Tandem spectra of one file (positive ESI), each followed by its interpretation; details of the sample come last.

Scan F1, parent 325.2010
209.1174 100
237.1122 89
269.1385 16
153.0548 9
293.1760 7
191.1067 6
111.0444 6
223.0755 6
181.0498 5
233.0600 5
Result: Ion C18H29O5+, likely [M+H]+ of C18H28O5; structure open. (p = 0.82). tR 10.3 min.
Assigned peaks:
  111.0444: C6H7O2+
  153.0548: C8H9O3+
  181.0498: C9H9O4+
  191.1067: C12H15O2+
  209.1174: C12H17O3+
  237.1122: C13H17O4+
  269.1385: C14H21O5+
  293.1760: C17H25O4+

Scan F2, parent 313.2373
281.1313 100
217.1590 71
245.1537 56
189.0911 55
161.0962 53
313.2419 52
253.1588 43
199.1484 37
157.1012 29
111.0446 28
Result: Ion formula C18H33O4+; adduct and structure open. A better scan would help confirm this. (p = 0.98). tR 10.5 min.
Assigned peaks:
  111.0446: C6H7O2+
  157.1012: C12H13+
  161.0962: C11H13O+
  199.1484: C15H19+
  217.1590: C15H21O+
  313.2419: C18H33O4+ (precursor)

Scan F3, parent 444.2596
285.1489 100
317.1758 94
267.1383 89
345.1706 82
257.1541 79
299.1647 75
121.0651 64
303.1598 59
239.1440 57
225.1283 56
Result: Ion formula C22H38NO8+; adduct and structure open. (p = 0.99). tR 10.4 min.
Assigned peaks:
  121.0651: C8H9O+
  225.1283: C16H17O+
  239.1440: C17H19O+
  299.1647: C19H23O3+
  317.1758: C19H25O4+
  345.1706: C20H25O5+

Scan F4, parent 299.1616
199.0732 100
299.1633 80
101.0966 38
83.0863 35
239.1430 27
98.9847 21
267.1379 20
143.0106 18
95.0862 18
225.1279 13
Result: Likely Bis(2-butoxyethyl) hydrogen phosphate, CCCCOCCOP(=O)(O)OCCOCCCC or a close isomer (C12H27O6P, [M+H]+). (p = 0.81). tR 10.4 min.
Possible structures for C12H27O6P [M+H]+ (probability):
  0.30 Bis(2-butoxyethyl) hydrogen phosphate, CCCCOCCOP(=O)(O)OCCOCCCC
  0.70 something else
Assigned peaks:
  83.0863: C6H11+
  95.0862: C7H11+
  98.9847: H4O4P+
  101.0966: C6H13O+
  143.0106: C2H8O5P+
  199.0732: C6H16O5P+
  299.1633: C12H28O6P+ (precursor)

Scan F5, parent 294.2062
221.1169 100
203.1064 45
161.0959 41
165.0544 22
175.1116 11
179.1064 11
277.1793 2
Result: Ion formula C17H28NO3+; adduct and structure open. A better scan would help confirm this. tR 10.3 min.

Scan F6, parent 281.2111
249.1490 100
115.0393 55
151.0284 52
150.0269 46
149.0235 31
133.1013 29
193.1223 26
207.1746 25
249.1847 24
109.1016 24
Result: Ion formula probably C17H29O3+. (p = 0.75). tR 10.6 min.
Assigned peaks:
  109.1016: C8H13+
  115.0393: C5H7O3+
  133.1013: C10H13+
  193.1223: C12H17O2+
  207.1746: C14H23O+

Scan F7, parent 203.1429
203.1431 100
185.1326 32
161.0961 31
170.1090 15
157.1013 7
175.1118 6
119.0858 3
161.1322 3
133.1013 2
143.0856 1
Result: Ion C14H19O+, likely [M+H]+ of C14H18O; structure open. (p = 0.72). tR 10.4 min.
Assigned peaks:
  119.0858: C9H11+
  133.1013: C10H13+
  143.0856: C11H11+
  157.1013: C12H13+
  161.0961: C11H13O+
  161.1322: C12H17+
  170.1090: C13H14+•
  175.1118: C12H15O+
  185.1326: C14H17+
  203.1431: C14H19O+ (precursor)

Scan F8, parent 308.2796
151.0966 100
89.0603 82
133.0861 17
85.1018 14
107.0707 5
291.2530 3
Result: Tentatively 2-[2-(2-decoxyethoxy)ethoxy]ethanol, CCCCCCCCCCOCCOCCOCCO or a related isomer (C16H34O4, [M+NH4]+). (p = 0.56). tR 10.3 min.
Possible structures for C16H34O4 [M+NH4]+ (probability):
  0.56 2-[2-(2-decoxyethoxy)ethoxy]ethanol, CCCCCCCCCCOCCOCCOCCO
  0.11 2-[2-[2-(8-methylnonoxy)ethoxy]ethoxy]ethanol, CC(C)CCCCCCCOCCOCCOCCO
  0.33 something else
Assigned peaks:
  85.1018: C6H13+
  107.0707: C4H11O3+
  151.0966: C6H15O4+

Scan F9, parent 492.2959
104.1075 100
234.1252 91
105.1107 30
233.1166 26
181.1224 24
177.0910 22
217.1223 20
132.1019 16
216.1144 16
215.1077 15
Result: Ion formula probably C27H42NO7+. (p = 0.52). tR 10.3 min.
Assigned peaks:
  177.0910: C11H13O2+
  181.1224: C11H17O2+
  215.1077: C14H15O2+
  216.1144: C14H16O2+•
  217.1223: C14H17O2+
  234.1252: C14H18O3+•

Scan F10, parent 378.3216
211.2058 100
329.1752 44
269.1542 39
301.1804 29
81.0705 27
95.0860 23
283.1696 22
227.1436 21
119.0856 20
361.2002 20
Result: Ion formula probably C20H44NO5+. A better scan would help confirm this. Some main peaks are unassigned, so the spectrum may be mixed. tR 10.3 min.

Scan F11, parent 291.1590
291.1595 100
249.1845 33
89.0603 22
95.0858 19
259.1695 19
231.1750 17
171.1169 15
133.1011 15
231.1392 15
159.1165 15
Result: Ion C17H23O4+, likely [M+H]+ of C17H22O4; structure open. (p = 0.92). tR 10.5 min.
Assigned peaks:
  95.0858: C7H11+
  133.1011: C10H13+
  159.1165: C12H15+
  171.1169: C13H15+
  231.1392: C15H19O2+
  291.1595: C17H23O4+ (precursor)

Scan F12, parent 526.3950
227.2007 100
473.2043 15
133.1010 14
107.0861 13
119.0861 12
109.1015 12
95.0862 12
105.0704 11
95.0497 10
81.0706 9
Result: Ion C26H56NO9+, likely [M+NH4]+ of C26H52O9; structure open. A better scan would help confirm this. (p = 0.93). tR 10.6 min.
Assigned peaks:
  81.0706: C6H9+
  95.0497: C6H7O+
  95.0862: C7H11+
  105.0704: C8H9+
  107.0861: C8H11+
  109.1015: C8H13+
  119.0861: C9H11+
  133.1010: C10H13+
  227.2007: C14H27O2+

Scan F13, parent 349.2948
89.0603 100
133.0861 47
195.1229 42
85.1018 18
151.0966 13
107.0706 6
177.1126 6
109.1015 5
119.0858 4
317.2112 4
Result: Tentatively 2-[2-[2-(2-undecoxyethoxy)ethoxy]ethoxy]ethanol, CCCCCCCCCCCOCCOCCOCCOCCO or a related isomer (C19H40O5, [M+H]+). Class: Organooxygen compounds. (p = 0.53). tR 10.6 min.
Possible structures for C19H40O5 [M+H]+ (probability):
  0.53 2-[2-[2-(2-undecoxyethoxy)ethoxy]ethoxy]ethanol, CCCCCCCCCCCOCCOCCOCCOCCO
  0.05 2-[2-[2-[2-(3-methyldecoxy)ethoxy]ethoxy]ethoxy]ethanol, CCCCCCCC(C)CCOCCOCCOCCOCCO
  0.42 something else
Assigned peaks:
  85.1018: C6H13+
  107.0706: C4H11O3+
  109.1015: C8H13+
  119.0858: C9H11+
  151.0966: C6H15O4+
  195.1229: C8H19O5+

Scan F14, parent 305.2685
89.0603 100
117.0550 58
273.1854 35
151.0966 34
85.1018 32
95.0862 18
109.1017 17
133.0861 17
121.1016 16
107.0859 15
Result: Tentatively 2-[2-(2-undecoxyethoxy)ethoxy]ethanol, CCCCCCCCCCCOCCOCCOCCO or a related isomer (C17H36O4, [M+H]+). (p = 0.50). tR 10.6 min.
Possible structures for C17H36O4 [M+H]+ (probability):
  0.23 2-[2-(2-undecoxyethoxy)ethoxy]ethanol, CCCCCCCCCCCOCCOCCOCCO
  0.77 something else
Assigned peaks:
  85.1018: C6H13+
  95.0862: C7H11+
  107.0859: C8H11+
  109.1017: C8H13+
  117.0550: C5H9O3+
  121.1016: C9H13+
  151.0966: C6H15O4+

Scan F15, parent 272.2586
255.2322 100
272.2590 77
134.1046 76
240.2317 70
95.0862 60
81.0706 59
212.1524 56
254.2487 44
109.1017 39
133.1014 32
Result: Likely Myristoyl Ethanolamide, CCCCCCCCCCCCCC(=O)NCCO or a close isomer (C16H33NO2, [M+H]+). (p = 0.71). tR 10.5 min.
Assigned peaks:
  81.0706: C6H9+
  95.0862: C7H11+
  109.1017: C8H13+
  133.1014: C10H13+
  254.2487: C16H32NO+
  255.2322: C16H31O2+
  272.2590: C16H34NO2+ (precursor)

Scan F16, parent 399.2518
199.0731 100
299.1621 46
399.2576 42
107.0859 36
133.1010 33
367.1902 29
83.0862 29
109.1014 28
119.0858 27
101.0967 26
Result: Likely Tri(butoxyethyl)phosphate, CCCCOCCOP(=O)(OCCOCCCC)OCCOCCCC (C18H39O7P, [M+H]+). A better scan would help confirm this. (p = 0.71). tR 10.5 min.
Possible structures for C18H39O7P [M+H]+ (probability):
  0.71 Tri(butoxyethyl)phosphate, CCCCOCCOP(=O)(OCCOCCCC)OCCOCCCC
  0.08 tris(6-hydroxyhexyl) phosphate, O=P(OCCCCCCO)(OCCCCCCO)OCCCCCCO
  0.03 tris[2-(2-methylpropoxy)ethyl] phosphate, CC(C)COCCOP(=O)(OCCOCC(C)C)OCCOCC(C)C
  0.18 something else
Assigned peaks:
  83.0862: C6H11+
  101.0967: C6H13O+
  107.0859: C8H11+
  109.1014: C8H13+
  119.0858: C9H11+
  133.1010: C10H13+
  199.0731: C6H16O5P+
  299.1621: C12H28O6P+

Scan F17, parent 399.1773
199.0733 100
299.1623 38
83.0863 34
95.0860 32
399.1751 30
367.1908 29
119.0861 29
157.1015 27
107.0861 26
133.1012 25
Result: Ion formula probably C21H28NaO6+. (p = 0.58). tR 10.5 min.
Assigned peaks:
  83.0863: C6H11+
  95.0860: C7H11+
  107.0861: C8H11+
  119.0861: C9H11+
  133.1012: C10H13+
  157.1015: C12H13+
  199.0733: C11H12NaO2+
  299.1623: C17H24NaO3+
  399.1751: C21H28NaO6+ (precursor)

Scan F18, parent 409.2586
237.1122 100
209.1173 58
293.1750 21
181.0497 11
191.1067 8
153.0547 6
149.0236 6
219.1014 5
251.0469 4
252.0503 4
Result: Ion C23H37O6+, likely [M+H]+ of C23H36O6; structure open. (p = 0.83). tR 10.5 min.
Assigned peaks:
  149.0236: C8H5O3+
  153.0547: C8H9O3+
  181.0497: C9H9O4+
  191.1067: C12H15O2+
  209.1173: C12H17O3+
  237.1122: C13H17O4+
  293.1750: C17H25O4+

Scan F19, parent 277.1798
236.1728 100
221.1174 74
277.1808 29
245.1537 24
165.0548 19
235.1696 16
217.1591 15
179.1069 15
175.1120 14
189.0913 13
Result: Ion formula C17H25O3+; adduct and structure open. (p = 0.99). tR 10.3 min.
Possible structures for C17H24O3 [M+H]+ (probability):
  0.07 CCCCC1=C(OC)C(=O)C(C)=C(CC=C(C)C)C1=O
  0.04 CC(C)(C)C1=CC(=CCC(=O)O)C=C(C(C)(C)C)C1=O
  0.03 CC(C)=CCC1=C(O)C(=O)C(C)(CC=C(C)C)CC1=O
  0.86 something else
Assigned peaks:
  165.0548: C9H9O3+
  175.1120: C12H15O+
  179.1069: C11H15O2+
  189.0913: C12H13O2+
  217.1591: C15H21O+
  221.1174: C13H17O3+
  235.1696: C15H23O2+
  245.1537: C16H21O2+
  277.1808: C17H25O3+ (precursor)

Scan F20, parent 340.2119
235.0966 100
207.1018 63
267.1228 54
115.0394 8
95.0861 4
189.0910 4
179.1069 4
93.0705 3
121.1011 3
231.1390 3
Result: Ion formula probably C18H30NO5+. (p = 0.51). tR 10.2 min.
Assigned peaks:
  95.0861: C7H11+
  115.0394: C5H7O3+
  207.1018: C12H15O3+
  267.1228: C14H19O5+

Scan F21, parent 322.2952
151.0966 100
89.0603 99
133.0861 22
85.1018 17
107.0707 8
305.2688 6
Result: Tentatively 2-[2-(2-undecoxyethoxy)ethoxy]ethanol, CCCCCCCCCCCOCCOCCOCCO or a related isomer (C17H36O4, [M+NH4]+). (p = 0.69). tR 10.6 min.
Possible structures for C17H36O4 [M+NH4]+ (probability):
  0.69 2-[2-(2-undecoxyethoxy)ethoxy]ethanol, CCCCCCCCCCCOCCOCCOCCO
  0.07 2-[2-[2-(9-methyldecoxy)ethoxy]ethoxy]ethanol, CC(C)CCCCCCCCOCCOCCOCCO
  0.24 something else
Assigned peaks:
  85.1018: C6H13+
  107.0707: C4H11O3+
  151.0966: C6H15O4+
  305.2688: C17H37O4+

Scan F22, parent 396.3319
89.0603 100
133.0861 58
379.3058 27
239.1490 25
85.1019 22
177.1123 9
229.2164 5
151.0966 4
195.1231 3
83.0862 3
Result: Tentatively 2-[2-[2-[2-(2-decoxyethoxy)ethoxy]ethoxy]ethoxy]ethanol, CCCCCCCCCCOCCOCCOCCOCCOCCO or a related isomer (C20H42O6, [M+NH4]+). Class: Organooxygen compounds. (p = 0.51). tR 10.3 min.
Possible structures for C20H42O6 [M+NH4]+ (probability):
  0.51 2-[2-[2-[2-(2-decoxyethoxy)ethoxy]ethoxy]ethoxy]ethanol, CCCCCCCCCCOCCOCCOCCOCCOCCO
  0.06 CCCCC(C)CCCCOCCOCCOCCOCCOCCO
  0.05 CCCCCCC(C)CCOCCOCCOCCOCCOCCO
  0.04 CC(C)CCCCCCCOCCOCCOCCOCCOCCO
  0.04 CCCCCC(C)CCCOCCOCCOCCOCCOCCO
  0.30 something else
Assigned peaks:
  85.1019: C6H13+
  89.0603: C4H9O2+
  133.0861: C6H13O3+
  151.0966: C6H15O4+
  177.1123: C8H17O4+
  239.1490: C10H23O6+
  379.3058: C20H43O6+

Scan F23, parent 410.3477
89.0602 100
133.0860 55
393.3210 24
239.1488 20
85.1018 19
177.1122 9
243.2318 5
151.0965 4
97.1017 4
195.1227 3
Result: Tentatively 2-[2-[2-[2-(2-undecoxyethoxy)ethoxy]ethoxy]ethoxy]ethanol, CCCCCCCCCCCOCCOCCOCCOCCOCCO or a related isomer (C21H44O6, [M+NH4]+). Class: Organooxygen compounds. (p = 0.66). tR 10.6 min.
Possible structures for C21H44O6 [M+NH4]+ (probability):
  0.66 2-[2-[2-[2-(2-undecoxyethoxy)ethoxy]ethoxy]ethoxy]ethanol, CCCCCCCCCCCOCCOCCOCCOCCOCCO
  0.05 CC(C)CCCCCCCCOCCOCCOCCOCCOCCO
  0.29 something else
Assigned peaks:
  85.1018: C6H13+
  151.0965: C6H15O4+
  239.1488: C10H23O6+

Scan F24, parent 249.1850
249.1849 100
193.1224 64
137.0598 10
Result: Likely 3',5'-Bis(tert-butyl)-4'-hydroxyacetophenone, CC(=O)c1cc(C(C)(C)C)c(O)c(C(C)(C)C)c1 (C16H24O2, [M+H]+). (p = 0.86). tR 10.3 min.
Possible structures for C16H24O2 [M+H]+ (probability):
  0.86 3',5'-Bis(tert-butyl)-4'-hydroxyacetophenone, CC(=O)c1cc(C(C)(C)C)c(O)c(C(C)(C)C)c1
  0.04 1-(3,5-dibutyl-4-hydroxyphenyl)ethanone, CCCCc1cc(C(C)=O)cc(CCCC)c1O
  0.10 something else
Assigned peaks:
  137.0598: C8H9O2+
  193.1224: C12H17O2+
  249.1849: C16H25O2+ (precursor)

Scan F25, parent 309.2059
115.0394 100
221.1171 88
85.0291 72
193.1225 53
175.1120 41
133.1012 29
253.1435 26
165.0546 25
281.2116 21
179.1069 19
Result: Ion C18H29O4+, likely [M+H]+ of C18H28O4; structure open. (p = 0.86). tR 10.5 min.
Assigned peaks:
  85.0291: C4H5O2+
  115.0394: C5H7O3+
  133.1012: C10H13+
  165.0546: C9H9O3+
  175.1120: C12H15O+
  179.1069: C11H15O2+
  193.1225: C12H17O2+
  221.1171: C13H17O3+
  253.1435: C14H21O4+
  281.2116: C17H29O3+

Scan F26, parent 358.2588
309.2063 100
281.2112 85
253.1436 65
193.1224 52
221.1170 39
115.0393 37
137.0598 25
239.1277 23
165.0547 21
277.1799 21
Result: Ion C19H36NO5+, likely [M+NH4]+ of C19H32O5; structure open. (p = 0.85). tR 10.6 min.
Assigned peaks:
  115.0393: C5H7O3+
  137.0598: C8H9O2+
  165.0547: C9H9O3+
  193.1224: C12H17O2+
  277.1799: C17H25O3+
  281.2112: C17H29O3+
  309.2063: C18H29O4+

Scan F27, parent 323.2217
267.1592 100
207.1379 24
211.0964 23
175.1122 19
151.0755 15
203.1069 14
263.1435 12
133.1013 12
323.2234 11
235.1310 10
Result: Ion C19H31O4+, likely [M+H]+ of C19H30O4; structure open. (p = 0.86). tR 10.6 min.
Assigned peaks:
  133.1013: C10H13+
  151.0755: C9H11O2+
  175.1122: C12H15O+
  207.1379: C13H19O2+
  211.0964: C11H15O4+
  267.1592: C15H23O4+
  323.2234: C19H31O4+ (precursor)

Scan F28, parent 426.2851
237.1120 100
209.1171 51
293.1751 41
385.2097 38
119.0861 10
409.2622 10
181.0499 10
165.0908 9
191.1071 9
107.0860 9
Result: Ion C23H40NO6+, likely [M+NH4]+ of C23H36O6; structure open. tR 10.5 min.

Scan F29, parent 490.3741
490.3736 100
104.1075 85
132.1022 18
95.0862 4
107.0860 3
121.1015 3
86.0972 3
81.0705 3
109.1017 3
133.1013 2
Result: Tentatively LDGCC 16:0, CCCCCCCCCCCCCCCC(=O)OCC(O)COC(OCC[N+](C)(C)C)C(=O)[O-] or a related isomer (C26H51NO7, [M+H]+). (p = 0.69). tR 10.3 min.
Possible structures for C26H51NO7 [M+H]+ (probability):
  0.69 LDGCC 16:0, CCCCCCCCCCCCCCCC(=O)OCC(O)COC(OCC[N+](C)(C)C)C(=O)[O-]
  0.31 something else
Assigned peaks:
  95.0862: C7H11+
  104.1075: C5H14NO+
  132.1022: C6H14NO2+
  490.3736: C26H52NO7+ (precursor)

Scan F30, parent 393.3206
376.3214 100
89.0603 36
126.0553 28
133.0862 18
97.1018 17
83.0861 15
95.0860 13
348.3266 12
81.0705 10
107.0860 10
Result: Ion formula C21H45O6+; adduct and structure open. A better scan would help confirm this. tR 10.6 min.

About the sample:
Source given for the study: environmental samples
MS platform: Q Exactive
Study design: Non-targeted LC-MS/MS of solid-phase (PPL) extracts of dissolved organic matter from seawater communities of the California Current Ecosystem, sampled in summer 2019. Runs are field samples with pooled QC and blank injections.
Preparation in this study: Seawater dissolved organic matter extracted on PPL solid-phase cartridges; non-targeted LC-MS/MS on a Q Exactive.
Extract: PPL solid-phase extraction
Material: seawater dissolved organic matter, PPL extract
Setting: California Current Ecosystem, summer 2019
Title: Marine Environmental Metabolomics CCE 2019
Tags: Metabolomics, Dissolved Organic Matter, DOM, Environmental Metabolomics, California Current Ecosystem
